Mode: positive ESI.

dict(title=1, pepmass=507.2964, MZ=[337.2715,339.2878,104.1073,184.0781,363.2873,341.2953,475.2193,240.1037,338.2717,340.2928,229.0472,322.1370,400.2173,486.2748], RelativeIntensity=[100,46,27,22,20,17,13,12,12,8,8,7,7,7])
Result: By mass alone: 104.1073 C5H14NO+. Observed at 6.8 min.

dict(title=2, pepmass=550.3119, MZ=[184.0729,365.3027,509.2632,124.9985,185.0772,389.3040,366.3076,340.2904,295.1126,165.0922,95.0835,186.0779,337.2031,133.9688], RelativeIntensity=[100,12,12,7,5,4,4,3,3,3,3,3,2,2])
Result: Tentative composition C26H49NO9P+. Likely class: Glycerophospholipids. Confidence 0.89. Observed at 7.0 min.
Fragment ions: 184.0729 = C5H15NO4P+

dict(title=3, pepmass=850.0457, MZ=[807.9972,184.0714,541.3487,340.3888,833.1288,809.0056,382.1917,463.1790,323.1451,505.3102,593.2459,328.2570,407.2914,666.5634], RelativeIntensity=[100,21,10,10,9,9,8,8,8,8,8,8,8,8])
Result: Neutral losses: C3H6 to 807.9972. Observed at 7.9 min.

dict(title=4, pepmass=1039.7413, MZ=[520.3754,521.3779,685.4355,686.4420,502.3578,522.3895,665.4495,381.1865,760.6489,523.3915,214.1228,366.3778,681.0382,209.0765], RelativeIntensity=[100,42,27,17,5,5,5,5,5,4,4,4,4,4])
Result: Tentative composition C54H109N2O12P2+. This ion alone may not settle the call. Some main peaks are unassigned, so the spectrum may be mixed. Observed at 8.4 min.

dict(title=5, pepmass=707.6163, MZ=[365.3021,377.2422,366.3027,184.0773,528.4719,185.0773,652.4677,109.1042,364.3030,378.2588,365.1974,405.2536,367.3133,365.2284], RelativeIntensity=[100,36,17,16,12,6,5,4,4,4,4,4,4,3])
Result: Tentative composition C42H84NaO6+. This scan alone may not settle the call. Confidence 0.87. Observed at 9.0 min.
Fragment ions: 185.0773 = C7H14NaO4+ | 365.3021 = C21H42NaO3+

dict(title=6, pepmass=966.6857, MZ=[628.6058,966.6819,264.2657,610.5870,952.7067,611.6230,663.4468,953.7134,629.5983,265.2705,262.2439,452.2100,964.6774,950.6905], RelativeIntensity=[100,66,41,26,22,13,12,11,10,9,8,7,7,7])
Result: Tentative composition C54H96NO13+. Observed at 9.5 min.

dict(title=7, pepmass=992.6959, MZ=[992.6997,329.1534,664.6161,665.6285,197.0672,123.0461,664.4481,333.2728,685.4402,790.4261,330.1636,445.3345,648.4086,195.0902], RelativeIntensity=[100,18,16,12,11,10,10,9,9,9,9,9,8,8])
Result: Likely the lipid Hex2Cer 42:3;O2 (C54H99NO13, [M+Na]+). This ion alone may not settle the call. Confidence 0.85. Observed at 9.5 min.
Fragment ions: 197.0672 = C9H11NO4+• | 329.1534 = C23H21O2+ | 445.3345 = C31H43NO+• | 648.4086 = C34H59NNaO9+ | 664.4481 = C36H65NaO9+• | 664.6161 = C46H80O2+• | 685.4402 = C36H63NO11+•

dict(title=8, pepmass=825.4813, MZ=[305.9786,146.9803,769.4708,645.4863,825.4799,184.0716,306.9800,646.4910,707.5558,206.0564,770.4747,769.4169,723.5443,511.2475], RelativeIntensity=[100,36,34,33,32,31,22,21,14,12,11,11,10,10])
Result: Neutral losses: C4H8 to 769.4169. Observed at 9.7 min.

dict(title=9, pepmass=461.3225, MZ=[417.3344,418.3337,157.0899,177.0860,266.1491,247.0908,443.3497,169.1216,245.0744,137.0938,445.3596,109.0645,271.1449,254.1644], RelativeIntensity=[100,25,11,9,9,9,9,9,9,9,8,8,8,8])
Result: By mass alone: 169.1216 C10H17O2+, 109.0645 C7H9O+. Observed at 9.8 min.

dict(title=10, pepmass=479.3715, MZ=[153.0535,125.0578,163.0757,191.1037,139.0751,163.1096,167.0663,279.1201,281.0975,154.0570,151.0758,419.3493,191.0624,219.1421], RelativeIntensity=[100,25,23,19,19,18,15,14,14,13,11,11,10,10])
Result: Tentative composition C29H51O5+. Confidence 0.80. Observed at 10.0 min.
Fragment ions: 139.0751 = C8H11O2+ | 151.0758 = C9H11O2+ | 153.0535 = C8H9O3+ | 163.0757 = C10H11O2+

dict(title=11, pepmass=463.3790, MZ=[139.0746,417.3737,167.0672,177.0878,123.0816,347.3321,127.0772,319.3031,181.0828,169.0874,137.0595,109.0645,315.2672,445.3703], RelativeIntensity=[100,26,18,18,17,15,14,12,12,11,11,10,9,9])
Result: Neutral losses: CH2O2 to 417.3737. By mass alone: 137.0595 C8H9O2+, 109.0645 C7H9O+. Observed at 10.0 min.

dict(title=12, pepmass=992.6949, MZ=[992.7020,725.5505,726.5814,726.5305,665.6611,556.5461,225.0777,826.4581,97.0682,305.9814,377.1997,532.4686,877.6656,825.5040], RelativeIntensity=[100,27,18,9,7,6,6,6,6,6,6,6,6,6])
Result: Composition C54H99NNaO13+; not identified further. This ion alone may not settle the call. Observed at 10.0 min.

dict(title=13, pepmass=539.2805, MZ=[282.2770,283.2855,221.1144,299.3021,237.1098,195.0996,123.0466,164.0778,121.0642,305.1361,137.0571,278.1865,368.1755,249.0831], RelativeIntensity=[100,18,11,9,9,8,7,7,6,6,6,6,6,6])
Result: Tentative composition C26H44NaO10+. This spectrum alone may not be enough to confirm it. Some main peaks are unassigned, so the spectrum may be mixed. Observed at 10.8 min.

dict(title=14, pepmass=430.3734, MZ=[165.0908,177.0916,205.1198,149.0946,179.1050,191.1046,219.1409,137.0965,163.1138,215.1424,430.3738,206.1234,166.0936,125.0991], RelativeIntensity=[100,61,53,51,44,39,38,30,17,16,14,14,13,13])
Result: Tentative composition C29H49O2+. The selected precursor is its M+1 isotope peak. Observed at 10.8 min.

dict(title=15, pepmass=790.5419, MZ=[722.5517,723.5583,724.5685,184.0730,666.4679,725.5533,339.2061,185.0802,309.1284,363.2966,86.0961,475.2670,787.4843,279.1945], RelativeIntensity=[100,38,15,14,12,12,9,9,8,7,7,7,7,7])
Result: By mass alone: 86.0961 C5H12N+. Observed at 11.0 min.

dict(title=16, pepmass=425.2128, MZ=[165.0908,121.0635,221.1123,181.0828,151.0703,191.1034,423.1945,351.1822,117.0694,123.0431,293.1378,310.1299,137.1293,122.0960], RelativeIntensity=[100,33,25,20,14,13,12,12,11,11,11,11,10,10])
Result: By mass alone: 165.0908 C10H13O2+, 122.0960 C8H12N+, 117.0694 C9H9+. Observed at 11.1 min.

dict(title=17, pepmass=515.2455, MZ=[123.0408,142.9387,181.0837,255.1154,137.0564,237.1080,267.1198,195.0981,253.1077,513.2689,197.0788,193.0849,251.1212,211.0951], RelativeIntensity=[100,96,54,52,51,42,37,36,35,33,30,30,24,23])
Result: Tentative composition C21H35N6O9+. This spectrum alone may not be enough to confirm it. Confidence 0.72. Observed at 12.2 min.
Fragment ions: 181.0837 = C6H9N6O+ | 193.0849 = C11H13O3+ | 195.0981 = C7H11N6O+ | 197.0788 = C8H11N3O3+• | 253.1077 = C14H13N4O+ | 267.1198 = C10H15N6O3+

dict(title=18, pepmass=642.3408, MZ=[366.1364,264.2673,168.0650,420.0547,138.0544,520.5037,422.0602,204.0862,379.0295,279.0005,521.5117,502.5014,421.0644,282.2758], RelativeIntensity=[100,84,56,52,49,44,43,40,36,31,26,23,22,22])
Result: By mass alone: 168.0650 C8H10NO3+, 138.0544 C7H8NO2+. Observed at 13.3 min.

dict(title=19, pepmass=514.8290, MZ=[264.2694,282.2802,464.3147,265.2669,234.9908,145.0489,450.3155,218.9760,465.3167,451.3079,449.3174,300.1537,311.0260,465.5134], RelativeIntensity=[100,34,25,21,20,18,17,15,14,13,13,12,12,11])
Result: Unassigned. Observed at 13.3 min.

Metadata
Species: Homo sapiens
Instrument: maXis
Clinical group: cystic fibrosis
Material: sputum
Extract: ethyl acetate and methanol
Method: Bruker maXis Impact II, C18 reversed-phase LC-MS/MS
Data set: Longitudinal CF Sputum Samples
